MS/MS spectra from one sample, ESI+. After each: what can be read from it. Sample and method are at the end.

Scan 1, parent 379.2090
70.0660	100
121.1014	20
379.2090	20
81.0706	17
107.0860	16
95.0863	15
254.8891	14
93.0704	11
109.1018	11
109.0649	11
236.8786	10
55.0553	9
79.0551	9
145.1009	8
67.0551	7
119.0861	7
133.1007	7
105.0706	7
Small ions: 121.1014 C9H13+, 119.0861 C9H11+, 109.1018 C8H13+, 109.0649 C7H9O+, 107.0860 C8H11+, 105.0706 C8H9+, 95.0863 C7H11+, 93.0704 C7H9+, 81.0706 C6H9+, 79.0551 C6H7+, 70.0660 C4H8N+, 67.0551 C5H7+. Eluted at 7.3 min.

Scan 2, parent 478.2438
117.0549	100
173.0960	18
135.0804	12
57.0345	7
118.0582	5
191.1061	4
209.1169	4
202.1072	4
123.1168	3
Tentative composition C25H36NO8+. Another ion of the same compound would help confirm this. Confidence 0.69. Eluted at 7.7 min.
Annotated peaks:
- 135.0804 C9H11O+
- 117.0549 C5H9O3+
- 57.0345 C3H5O+

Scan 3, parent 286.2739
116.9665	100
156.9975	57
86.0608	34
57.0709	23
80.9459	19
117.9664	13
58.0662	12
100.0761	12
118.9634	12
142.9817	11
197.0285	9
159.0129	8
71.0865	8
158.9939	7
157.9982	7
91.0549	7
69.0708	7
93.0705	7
Tentative composition C17H36NO2+. Some main peaks are unassigned, so the spectrum may be mixed. Eluted at 7.6 min.

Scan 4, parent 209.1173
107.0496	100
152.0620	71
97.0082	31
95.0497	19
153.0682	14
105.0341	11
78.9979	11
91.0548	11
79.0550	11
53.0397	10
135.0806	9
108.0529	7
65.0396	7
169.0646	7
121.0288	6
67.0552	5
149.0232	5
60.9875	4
C12H17O3+; most likely C12H16O3 as [M+H]+. No structure assigned. Confidence 0.82. Eluted at 7.3 min.
Annotated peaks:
- 135.0806 C9H11O+ (C3H6O2 lost)
- 121.0288 C7H5O2+ (C5H12O lost)
- 107.0496 C7H7O+
- 105.0341 C7H5O+
- 95.0497 C6H7O+
- 91.0548 C7H7+
- 79.0550 C6H7+
- 67.0552 C5H7+
- 65.0396 C5H5+
- 53.0397 C4H5+

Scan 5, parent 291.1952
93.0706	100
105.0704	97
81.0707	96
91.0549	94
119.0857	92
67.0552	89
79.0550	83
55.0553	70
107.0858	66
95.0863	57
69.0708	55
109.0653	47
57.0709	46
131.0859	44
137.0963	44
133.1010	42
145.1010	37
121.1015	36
Small ions: 131.0859 C10H11+, 121.1015 C9H13+, 109.0653 C7H9O+, 107.0858 C8H11+, 105.0704 C8H9+, 95.0863 C7H11+, 93.0706 C7H9+, 91.0549 C7H7+, 81.0707 C6H9+, 79.0550 C6H7+, 69.0708 C5H9+. Eluted at 7.8 min.

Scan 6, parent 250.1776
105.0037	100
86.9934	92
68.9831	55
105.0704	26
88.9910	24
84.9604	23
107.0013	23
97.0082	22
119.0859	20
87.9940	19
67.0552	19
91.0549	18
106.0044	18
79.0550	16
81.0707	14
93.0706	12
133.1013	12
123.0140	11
Composition C13H25NNaO2+; not identified further. Another ion of the same compound would help confirm this. Some main peaks are unassigned, so the spectrum may be mixed. Eluted at 7.4 min.

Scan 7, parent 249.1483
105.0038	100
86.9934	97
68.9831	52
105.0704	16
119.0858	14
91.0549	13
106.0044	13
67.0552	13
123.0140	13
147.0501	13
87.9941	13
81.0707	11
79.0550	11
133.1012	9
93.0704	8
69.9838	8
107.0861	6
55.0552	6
C15H21O3+; most likely C15H20O3 as [M+H]+. No structure assigned. Some main peaks are unassigned, so the spectrum may be mixed. Eluted at 7.5 min.

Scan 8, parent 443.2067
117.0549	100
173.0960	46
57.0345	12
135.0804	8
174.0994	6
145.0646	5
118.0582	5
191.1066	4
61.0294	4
Small ions: 117.0549 C5H9O3+. Eluted at 7.6 min.

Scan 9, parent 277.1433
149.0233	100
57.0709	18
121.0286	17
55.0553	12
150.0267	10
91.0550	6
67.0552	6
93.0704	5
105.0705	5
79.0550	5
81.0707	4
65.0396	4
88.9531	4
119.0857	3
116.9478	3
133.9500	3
C16H21O4+; most likely C16H20O4 as [M+H]+. No structure assigned. Class: Benzene and substituted derivatives. Confidence 0.79. Eluted at 7.7 min.
Annotated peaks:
- 149.0233 C8H5O3+
- 121.0286 C7H5O2+
- 105.0705 C8H9+
- 93.0704 C7H9+
- 91.0550 C7H7+
- 79.0550 C6H7+
- 67.0552 C5H7+
- 57.0709 C4H9+
- 55.0553 C4H7+

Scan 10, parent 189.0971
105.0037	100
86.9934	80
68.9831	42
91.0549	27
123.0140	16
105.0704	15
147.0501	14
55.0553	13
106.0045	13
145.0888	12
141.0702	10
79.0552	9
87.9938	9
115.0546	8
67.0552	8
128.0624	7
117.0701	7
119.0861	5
Losses from the precursor: C3H6 to 147.0501. Eluted at 7.5 min.

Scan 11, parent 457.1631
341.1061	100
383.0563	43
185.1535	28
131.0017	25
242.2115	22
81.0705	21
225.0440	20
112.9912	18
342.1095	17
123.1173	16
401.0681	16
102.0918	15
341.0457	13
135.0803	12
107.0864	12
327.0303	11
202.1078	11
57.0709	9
Small ions: 123.1173 C9H15+, 107.0864 C8H11+, 102.0918 C5H12NO+, 81.0705 C6H9+. Eluted at 7.2 min.

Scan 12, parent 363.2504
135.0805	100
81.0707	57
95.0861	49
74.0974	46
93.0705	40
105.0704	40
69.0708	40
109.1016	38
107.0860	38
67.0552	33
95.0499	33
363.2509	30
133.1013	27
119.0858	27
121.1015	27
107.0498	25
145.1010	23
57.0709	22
C20H36NaO4+; most likely C20H36O4 as [M+Na]+. No structure assigned. Confidence 0.90. Eluted at 7.6 min.
Annotated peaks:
- 363.2509 precursor
- 135.0805 C9H11O+
- 133.1013 C10H13+
- 121.1015 C9H13+
- 119.0858 C9H11+
- 109.1016 C8H13+
- 107.0860 C8H11+
- 107.0498 C7H7O+
- 105.0704 C8H9+
- 95.0861 C7H11+
- 95.0499 C6H7O+
- 93.0705 C7H9+
- 81.0707 C6H9+
- 69.0708 C5H9+
- 67.0552 C5H7+
- 57.0709 C4H9+

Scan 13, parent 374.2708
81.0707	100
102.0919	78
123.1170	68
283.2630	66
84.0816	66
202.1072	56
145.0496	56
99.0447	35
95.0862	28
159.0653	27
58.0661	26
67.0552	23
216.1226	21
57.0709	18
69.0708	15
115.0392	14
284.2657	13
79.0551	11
Small ions: 115.0392 C5H7O3+, 102.0919 C5H12NO+, 99.0447 C5H7O2+, 95.0862 C7H11+, 84.0816 C5H10N+, 81.0707 C6H9+, 79.0551 C6H7+, 69.0708 C5H9+. Eluted at 7.7 min.

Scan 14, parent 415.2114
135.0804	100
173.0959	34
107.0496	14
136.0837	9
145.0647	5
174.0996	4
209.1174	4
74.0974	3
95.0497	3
Tentative composition C24H31O6+. Another ion of the same compound would help confirm this. Confidence 0.85. Eluted at 7.7 min.
Annotated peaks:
- 145.0647 C10H9O+
- 135.0804 C9H11O+
- 107.0496 C7H7O+

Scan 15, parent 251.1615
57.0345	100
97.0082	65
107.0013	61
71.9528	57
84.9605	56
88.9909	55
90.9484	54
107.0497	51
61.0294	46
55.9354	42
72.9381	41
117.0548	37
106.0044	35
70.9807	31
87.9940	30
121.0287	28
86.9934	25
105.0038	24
Small ions: 117.0548 C5H9O3+. Eluted at 7.3 min.

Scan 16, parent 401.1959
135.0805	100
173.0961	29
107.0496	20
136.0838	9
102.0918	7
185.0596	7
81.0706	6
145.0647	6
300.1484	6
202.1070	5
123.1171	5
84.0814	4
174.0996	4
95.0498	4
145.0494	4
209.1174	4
Tentative composition C23H29O6+. Confidence 0.59. Eluted at 7.4 min.
Annotated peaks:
- 145.0647 C10H9O+
- 135.0805 C9H11O+
- 123.1171 C9H15+
- 107.0496 C7H7O+
- 81.0706 C6H9+

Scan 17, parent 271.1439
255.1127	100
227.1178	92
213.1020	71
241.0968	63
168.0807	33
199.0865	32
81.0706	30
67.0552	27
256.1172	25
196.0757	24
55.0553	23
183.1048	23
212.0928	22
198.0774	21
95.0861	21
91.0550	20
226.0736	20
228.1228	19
Tentative composition C16H19N2O2+. The call may need more than this one scan. Eluted at 7.6 min.

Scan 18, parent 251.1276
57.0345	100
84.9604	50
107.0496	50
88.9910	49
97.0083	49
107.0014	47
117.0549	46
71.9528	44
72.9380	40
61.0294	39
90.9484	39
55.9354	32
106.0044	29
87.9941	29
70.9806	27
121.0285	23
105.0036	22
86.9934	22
C14H19O4+; most likely C14H18O4 as [M+H]+. No structure assigned. Some main peaks are unassigned, so the spectrum may be mixed. Eluted at 7.3 min.

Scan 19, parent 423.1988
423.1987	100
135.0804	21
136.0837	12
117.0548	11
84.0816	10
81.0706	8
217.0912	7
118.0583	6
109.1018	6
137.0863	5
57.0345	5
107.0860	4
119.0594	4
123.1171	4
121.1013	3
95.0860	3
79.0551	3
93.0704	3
Small ions: 123.1171 C9H15+, 117.0548 C5H9O3+, 109.1018 C8H13+, 107.0860 C8H11+, 95.0860 C7H11+, 93.0704 C7H9+, 84.0816 C5H10N+, 81.0706 C6H9+, 79.0551 C6H7+. Eluted at 7.2 min.

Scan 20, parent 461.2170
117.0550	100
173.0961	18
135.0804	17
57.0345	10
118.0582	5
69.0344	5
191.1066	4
[M+H]+ of C25H32O8; a weak lead is CC(=O)OCC(O)COc1ccc(C(C)(C)c2ccc(OCC(O)COC(C)=O)cc2)cc1 or something close to it. Confidence 0.52. Eluted at 7.6 min.
Candidates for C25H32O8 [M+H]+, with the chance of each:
- CC(=O)OCC(O)COc1ccc(C(C)(C)c2ccc(OCC(O)COC(C)=O)cc2)cc1 0.28
- CC(=O)OCC(O)COc1ccc(C(C)(C)c2ccc(OCC(CO)OC(C)=O)cc2)cc1 0.08
- none of these 0.64
Annotated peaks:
- 135.0804 C9H11O+
- 117.0550 C5H9O3+
- 69.0344 C4H5O+
- 57.0345 C3H5O+

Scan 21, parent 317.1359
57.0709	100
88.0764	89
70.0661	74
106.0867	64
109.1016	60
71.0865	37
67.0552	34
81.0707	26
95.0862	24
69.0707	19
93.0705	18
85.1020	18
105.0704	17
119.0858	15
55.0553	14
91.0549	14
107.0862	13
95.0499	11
Small ions: 119.0858 C9H11+, 109.1016 C8H13+, 107.0862 C8H11+, 106.0867 C4H12NO2+, 105.0704 C8H9+, 95.0862 C7H11+, 95.0499 C6H7O+, 93.0705 C7H9+, 91.0549 C7H7+, 88.0764 C4H10NO+, 85.1020 C6H13+, 81.0707 C6H9+, 71.0865 C5H11+, 70.0661 C4H8N+, 69.0707 C5H9+, 67.0552 C5H7+. Eluted at 7.7 min.

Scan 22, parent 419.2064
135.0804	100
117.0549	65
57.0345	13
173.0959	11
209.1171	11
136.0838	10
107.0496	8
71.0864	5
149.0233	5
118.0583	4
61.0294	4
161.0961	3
Tentative composition C23H31O7+. The call may need more than this one scan. Confidence 0.70. Eluted at 7.4 min.
Annotated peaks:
- 149.0233 C8H5O3+
- 135.0804 C9H11O+
- 117.0549 C5H9O3+
- 107.0496 C7H7O+
- 71.0864 C5H11+
- 57.0345 C3H5O+

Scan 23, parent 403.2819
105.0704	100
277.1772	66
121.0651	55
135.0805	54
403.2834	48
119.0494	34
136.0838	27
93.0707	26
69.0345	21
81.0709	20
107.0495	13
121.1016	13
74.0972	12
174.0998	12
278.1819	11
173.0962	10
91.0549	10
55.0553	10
Small ions: 121.1016 C9H13+, 121.0651 C8H9O+, 119.0494 C8H7O+, 107.0495 C7H7O+, 105.0704 C8H9+, 93.0707 C7H9+, 91.0549 C7H7+, 81.0709 C6H9+, 74.0972 C4H12N+. Eluted at 7.9 min.

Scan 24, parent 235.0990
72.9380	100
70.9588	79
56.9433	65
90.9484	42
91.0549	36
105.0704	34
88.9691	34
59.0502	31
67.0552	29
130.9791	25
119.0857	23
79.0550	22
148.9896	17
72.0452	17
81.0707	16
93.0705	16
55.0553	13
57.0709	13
Likely iron adduct ion: FeC9H23O3+. Confidence 0.78. Eluted at 7.6 min.

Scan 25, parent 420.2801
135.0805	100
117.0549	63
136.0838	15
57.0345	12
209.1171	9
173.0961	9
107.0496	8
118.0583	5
Small ions: 117.0549 C5H9O3+, 107.0496 C7H7O+. Eluted at 7.2 min.

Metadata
Source: Desmonostoc muscorum
Instrument: Q Exactive Focus
Preparation in this study: SPE fractionation with n-hexane, ethyl acetate and methanol; analysed on a Q Exactive Focus.
Strain: LEGE 12446
Material: cyanobacterial biomass extract
Method: Q Exactive Focus
Data set: Desmonostoc muscorum LEGE 12446
